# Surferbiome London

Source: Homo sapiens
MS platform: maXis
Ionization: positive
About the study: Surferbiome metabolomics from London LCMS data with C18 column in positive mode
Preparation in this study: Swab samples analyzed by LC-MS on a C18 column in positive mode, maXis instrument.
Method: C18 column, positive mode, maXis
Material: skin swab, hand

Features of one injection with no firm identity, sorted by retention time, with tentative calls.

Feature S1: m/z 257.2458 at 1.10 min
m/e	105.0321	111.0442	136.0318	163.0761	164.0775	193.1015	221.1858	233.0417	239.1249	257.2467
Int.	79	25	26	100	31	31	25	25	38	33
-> Unassigned.

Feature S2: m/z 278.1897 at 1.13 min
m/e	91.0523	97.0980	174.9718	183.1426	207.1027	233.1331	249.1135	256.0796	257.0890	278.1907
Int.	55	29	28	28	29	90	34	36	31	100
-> Tentative composition C20H24N+. A better scan would help confirm this. Some main peaks are unassigned, so the spectrum may be mixed.

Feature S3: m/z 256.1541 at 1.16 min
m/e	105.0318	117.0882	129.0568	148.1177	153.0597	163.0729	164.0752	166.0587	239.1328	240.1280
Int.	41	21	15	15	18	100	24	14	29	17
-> Tentative composition C13H22NO4+. Some main peaks are unassigned, so the spectrum may be mixed.
